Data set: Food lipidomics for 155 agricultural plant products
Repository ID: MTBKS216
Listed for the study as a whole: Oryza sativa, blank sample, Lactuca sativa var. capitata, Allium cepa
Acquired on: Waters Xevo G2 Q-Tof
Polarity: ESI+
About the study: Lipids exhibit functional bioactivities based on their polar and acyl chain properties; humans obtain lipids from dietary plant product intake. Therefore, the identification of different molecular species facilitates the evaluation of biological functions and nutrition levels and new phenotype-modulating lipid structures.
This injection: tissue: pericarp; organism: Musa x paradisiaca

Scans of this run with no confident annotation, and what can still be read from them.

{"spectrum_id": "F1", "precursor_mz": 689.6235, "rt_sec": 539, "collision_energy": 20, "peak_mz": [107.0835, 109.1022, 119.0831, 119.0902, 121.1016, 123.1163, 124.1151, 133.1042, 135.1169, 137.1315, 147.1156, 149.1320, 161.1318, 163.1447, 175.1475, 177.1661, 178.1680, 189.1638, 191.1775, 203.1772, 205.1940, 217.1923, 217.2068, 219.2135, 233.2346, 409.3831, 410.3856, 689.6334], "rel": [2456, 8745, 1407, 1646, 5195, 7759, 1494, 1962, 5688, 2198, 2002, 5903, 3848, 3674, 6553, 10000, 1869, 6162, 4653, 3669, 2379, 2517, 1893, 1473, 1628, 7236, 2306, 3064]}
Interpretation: Likely formula C48H80O2 ([M+H]+, ion C48H81O2+). Estimated probability 0.72.
Fragment ions: 409.3831 C30H49+; 205.1940 C15H25+; 189.1638 C14H21+; 175.1475 C13H19+; 161.1318 C12H17+; 149.1320 C11H17+; 137.1315 C10H17+; 135.1169 C10H15+; 123.1163 C9H15+; 109.1022 C8H13+

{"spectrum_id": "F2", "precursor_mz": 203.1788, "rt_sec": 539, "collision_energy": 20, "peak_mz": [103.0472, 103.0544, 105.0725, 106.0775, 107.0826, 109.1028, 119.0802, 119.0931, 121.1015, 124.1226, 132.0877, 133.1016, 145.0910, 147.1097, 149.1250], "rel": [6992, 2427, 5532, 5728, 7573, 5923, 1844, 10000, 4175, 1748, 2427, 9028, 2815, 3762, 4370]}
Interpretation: Tentative composition C15H23+. A better scan would help confirm this. Much of the strong signal is not assigned to this ion.

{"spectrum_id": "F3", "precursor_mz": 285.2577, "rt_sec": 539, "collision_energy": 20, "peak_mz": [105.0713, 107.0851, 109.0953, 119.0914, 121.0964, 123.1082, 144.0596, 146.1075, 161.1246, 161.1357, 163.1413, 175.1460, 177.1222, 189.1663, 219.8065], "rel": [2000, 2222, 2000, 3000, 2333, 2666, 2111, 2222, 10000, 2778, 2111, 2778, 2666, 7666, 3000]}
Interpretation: Tentative composition C21H33+. A better scan would help confirm this. Much of the strong signal is not assigned to this ion.

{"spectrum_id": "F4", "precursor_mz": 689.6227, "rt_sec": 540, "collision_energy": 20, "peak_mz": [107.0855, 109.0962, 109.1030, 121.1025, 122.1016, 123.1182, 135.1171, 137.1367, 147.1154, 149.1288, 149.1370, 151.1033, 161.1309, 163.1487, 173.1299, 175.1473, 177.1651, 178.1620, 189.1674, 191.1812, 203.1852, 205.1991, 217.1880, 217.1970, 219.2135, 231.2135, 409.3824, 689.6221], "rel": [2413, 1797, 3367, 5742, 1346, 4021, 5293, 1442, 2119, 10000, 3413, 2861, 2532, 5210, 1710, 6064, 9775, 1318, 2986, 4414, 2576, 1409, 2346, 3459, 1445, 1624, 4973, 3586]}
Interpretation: The ion is C48H81O2+. This ion alone may not settle the call.

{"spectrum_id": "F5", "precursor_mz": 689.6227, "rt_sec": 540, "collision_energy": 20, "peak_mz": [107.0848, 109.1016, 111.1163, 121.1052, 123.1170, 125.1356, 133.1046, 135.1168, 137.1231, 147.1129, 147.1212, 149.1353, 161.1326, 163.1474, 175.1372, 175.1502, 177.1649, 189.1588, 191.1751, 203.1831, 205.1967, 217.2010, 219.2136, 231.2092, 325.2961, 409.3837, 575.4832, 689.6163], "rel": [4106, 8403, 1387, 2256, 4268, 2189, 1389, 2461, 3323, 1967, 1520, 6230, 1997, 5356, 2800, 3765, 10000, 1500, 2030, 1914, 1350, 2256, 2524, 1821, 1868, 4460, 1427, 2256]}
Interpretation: Likely formula C48H80O2 ([M+H]+, ion C48H81O2+). This ion alone may not settle the call. Estimated probability 0.87.
Fragment ions: 689.6163 C48H81O2+ precursor; 575.4832 C40H63O2+; 409.3837 C30H49+; 231.2092 C17H27+; 177.1649 C13H21+; 163.1474 C12H19+; 161.1326 C12H17+; 135.1168 C10H15+; 123.1170 C9H15+; 111.1163 C8H15+; 109.1016 C8H13+; 107.0848 C8H11+

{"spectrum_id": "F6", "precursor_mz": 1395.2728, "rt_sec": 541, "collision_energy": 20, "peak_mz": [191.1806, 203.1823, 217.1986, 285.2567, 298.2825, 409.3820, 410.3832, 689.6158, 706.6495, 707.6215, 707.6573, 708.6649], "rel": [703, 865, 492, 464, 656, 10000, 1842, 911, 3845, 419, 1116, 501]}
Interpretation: Likely formula C48H80O2 ([2M+NH4]+, ion C96H164NO4+). This ion alone may not settle the call. Estimated probability 0.88.
Fragment ions: 409.3820 C30H49+; 285.2567 C21H33+; 191.1806 C14H23+

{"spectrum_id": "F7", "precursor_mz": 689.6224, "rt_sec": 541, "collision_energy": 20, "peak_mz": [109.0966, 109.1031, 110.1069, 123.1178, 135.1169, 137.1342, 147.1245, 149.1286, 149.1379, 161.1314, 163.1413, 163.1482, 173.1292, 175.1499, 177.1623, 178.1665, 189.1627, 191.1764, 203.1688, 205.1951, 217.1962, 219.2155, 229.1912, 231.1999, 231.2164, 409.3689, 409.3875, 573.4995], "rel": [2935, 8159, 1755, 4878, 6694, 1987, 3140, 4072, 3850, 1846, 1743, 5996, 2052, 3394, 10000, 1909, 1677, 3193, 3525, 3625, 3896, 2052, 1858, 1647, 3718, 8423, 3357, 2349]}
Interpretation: Tentative composition C48H81O2+. Much of the strong signal is not assigned to this ion.

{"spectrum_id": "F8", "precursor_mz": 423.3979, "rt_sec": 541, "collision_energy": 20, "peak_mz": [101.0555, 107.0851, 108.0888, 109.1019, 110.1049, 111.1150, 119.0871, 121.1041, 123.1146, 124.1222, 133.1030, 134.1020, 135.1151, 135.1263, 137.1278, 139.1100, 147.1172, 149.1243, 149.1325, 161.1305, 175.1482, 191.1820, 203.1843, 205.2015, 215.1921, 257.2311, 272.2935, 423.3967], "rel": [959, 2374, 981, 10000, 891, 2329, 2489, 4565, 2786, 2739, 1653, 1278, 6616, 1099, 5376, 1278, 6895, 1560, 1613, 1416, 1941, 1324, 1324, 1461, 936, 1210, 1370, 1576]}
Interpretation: Tentative composition C31H51+. May be an in-source fragment. Much of the strong signal is not assigned to this ion.

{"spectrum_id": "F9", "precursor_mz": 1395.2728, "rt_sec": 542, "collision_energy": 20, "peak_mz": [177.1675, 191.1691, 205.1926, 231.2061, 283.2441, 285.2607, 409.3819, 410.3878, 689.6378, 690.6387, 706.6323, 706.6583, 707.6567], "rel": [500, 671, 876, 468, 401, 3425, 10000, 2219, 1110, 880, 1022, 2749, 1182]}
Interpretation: The ion is C96H164NO4+. This ion alone may not settle the call.

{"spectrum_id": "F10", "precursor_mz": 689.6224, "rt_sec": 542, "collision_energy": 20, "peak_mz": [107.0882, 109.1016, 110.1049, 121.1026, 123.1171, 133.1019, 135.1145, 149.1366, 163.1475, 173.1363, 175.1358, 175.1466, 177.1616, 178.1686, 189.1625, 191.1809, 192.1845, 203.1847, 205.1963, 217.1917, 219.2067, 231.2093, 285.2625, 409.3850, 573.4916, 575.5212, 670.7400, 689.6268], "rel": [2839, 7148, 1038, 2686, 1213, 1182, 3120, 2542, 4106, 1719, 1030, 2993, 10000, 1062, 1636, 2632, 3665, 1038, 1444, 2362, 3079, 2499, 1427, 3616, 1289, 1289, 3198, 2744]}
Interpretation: Tentative composition C48H81O2+. Much of the strong signal is not assigned to this ion.

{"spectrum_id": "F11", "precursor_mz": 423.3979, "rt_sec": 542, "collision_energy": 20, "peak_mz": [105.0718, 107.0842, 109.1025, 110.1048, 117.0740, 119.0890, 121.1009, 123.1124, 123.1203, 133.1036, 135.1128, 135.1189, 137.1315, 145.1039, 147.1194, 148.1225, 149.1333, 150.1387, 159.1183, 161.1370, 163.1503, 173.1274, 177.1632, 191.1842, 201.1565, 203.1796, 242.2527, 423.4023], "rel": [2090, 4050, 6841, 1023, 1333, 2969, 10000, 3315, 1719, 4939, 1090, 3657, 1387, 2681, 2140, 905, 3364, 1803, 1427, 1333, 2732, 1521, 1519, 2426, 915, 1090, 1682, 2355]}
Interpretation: The ion is C31H51+. May be an in-source fragment. Much of the strong signal is not assigned to this ion.

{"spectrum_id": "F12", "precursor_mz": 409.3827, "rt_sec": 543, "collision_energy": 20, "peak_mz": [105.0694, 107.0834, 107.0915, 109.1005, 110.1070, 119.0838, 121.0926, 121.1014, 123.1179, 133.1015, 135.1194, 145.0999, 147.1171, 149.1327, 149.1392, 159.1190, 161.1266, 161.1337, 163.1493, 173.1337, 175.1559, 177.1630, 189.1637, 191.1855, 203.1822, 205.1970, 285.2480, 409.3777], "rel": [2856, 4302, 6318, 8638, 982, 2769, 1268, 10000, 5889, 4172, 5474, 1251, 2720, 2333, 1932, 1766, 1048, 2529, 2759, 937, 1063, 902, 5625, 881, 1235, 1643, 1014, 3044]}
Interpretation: Tentative composition C30H49+. May be an in-source fragment. Estimated probability 0.76.
Fragment ions: 189.1637 C14H21+; 177.1630 C13H21+; 173.1337 C13H17+; 163.1493 C12H19+; 149.1327 C11H17+; 147.1171 C11H15+; 133.1015 C10H13+; 123.1179 C9H15+; 109.1005 C8H13+; 105.0694 C8H9+

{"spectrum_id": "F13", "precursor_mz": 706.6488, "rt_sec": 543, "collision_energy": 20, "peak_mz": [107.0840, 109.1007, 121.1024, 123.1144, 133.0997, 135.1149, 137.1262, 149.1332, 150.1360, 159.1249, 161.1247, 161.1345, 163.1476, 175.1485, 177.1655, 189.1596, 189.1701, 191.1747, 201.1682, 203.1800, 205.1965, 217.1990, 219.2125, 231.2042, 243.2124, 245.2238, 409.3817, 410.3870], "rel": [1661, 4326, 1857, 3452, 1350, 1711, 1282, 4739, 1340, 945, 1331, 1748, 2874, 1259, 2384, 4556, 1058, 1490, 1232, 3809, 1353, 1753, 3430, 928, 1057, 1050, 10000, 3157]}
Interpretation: Tentative composition C48H84NO2+. A better scan would help confirm this.

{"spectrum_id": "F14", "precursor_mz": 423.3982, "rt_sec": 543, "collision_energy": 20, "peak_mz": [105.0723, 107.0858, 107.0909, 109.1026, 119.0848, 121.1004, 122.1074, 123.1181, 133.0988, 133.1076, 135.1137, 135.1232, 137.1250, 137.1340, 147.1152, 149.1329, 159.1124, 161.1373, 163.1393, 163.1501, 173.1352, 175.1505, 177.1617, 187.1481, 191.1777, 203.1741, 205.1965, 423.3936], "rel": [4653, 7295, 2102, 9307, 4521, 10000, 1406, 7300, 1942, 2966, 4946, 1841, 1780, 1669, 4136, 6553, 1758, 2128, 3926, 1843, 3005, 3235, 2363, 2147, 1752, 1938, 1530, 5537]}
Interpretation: Low-mass fragments fit 149.1329 C11H17+, 107.0858 C8H11+.

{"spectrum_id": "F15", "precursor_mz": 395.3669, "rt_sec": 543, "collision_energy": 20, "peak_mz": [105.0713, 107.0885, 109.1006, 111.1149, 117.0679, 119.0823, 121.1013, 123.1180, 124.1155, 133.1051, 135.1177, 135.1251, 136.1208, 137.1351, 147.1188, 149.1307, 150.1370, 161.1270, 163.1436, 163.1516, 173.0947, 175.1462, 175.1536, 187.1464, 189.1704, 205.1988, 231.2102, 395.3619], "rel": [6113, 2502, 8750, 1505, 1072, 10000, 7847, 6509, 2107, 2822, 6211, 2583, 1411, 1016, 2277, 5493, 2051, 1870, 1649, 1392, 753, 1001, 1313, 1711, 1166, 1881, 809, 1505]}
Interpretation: Tentative composition C29H47+. May be an in-source fragment. Much of the strong signal is not assigned to this ion.

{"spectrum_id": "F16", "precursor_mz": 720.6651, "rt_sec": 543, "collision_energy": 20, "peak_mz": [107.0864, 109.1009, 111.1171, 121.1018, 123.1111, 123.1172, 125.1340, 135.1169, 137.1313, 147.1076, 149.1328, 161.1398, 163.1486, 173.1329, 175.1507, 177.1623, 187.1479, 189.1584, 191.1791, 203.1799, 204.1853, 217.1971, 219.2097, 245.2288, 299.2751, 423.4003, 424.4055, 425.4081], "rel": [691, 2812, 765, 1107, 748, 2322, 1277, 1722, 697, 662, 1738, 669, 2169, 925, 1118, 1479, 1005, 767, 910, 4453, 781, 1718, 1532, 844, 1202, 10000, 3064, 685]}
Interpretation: The ion is C49H86NO2+. A better scan would help confirm this. Estimated probability 0.96.
Fragment ions: 423.4003 C31H51+; 299.2751 C22H35+; 219.2097 C16H27+; 203.1799 C15H23+; 191.1791 C14H23+; 187.1479 C14H19+; 173.1329 C13H17+; 163.1486 C12H19+; 149.1328 C11H17+; 137.1313 C10H17+; 135.1169 C10H15+; 123.1172 C9H15+; 111.1171 C8H15+; 109.1009 C8H13+; 107.0864 C8H11+

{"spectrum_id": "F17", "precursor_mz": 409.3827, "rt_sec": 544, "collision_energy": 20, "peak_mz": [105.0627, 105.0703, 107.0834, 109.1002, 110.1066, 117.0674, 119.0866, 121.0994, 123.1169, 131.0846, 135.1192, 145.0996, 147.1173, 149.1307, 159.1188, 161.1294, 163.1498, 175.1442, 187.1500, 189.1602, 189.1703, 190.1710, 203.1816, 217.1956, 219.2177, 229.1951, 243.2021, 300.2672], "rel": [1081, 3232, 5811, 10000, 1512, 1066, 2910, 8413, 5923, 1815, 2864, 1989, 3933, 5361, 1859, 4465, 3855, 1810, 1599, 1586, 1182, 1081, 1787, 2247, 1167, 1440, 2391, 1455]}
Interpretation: The ion is C30H49+. May be an in-source fragment. Much of the strong signal is not assigned to this ion.

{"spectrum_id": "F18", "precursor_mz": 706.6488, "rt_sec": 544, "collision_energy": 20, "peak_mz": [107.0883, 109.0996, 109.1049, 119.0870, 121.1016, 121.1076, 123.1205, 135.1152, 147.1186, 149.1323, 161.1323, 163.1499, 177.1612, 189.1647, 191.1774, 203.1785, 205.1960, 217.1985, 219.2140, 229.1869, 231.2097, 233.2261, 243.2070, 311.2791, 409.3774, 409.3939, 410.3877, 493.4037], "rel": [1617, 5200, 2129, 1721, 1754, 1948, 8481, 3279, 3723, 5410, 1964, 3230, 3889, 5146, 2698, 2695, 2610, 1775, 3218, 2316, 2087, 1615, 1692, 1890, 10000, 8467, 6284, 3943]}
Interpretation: Tentative composition C48H84NO2+. Much of the strong signal is not assigned to this ion.

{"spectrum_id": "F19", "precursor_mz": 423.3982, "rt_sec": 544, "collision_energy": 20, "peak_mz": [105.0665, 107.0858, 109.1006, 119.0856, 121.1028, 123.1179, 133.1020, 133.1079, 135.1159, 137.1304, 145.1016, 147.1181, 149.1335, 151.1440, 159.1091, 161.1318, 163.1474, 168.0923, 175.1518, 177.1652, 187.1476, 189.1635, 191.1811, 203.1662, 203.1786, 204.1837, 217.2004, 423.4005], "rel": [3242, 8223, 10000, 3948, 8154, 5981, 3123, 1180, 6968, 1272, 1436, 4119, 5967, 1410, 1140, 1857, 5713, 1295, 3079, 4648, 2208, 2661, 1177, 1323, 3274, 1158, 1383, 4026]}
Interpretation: Tentative composition C31H51+. Estimated probability 0.72.
Fragment ions: 423.4005 C31H51+ precursor; 203.1786 C15H23+; 189.1635 C14H21+; 187.1476 C14H19+; 163.1474 C12H19+; 161.1318 C12H17+; 149.1335 C11H17+; 145.1016 C11H13+; 135.1159 C10H15+; 133.1020 C10H13+; 123.1179 C9H15+; 119.0856 C9H11+; 109.1006 C8H13+; 107.0858 C8H11+
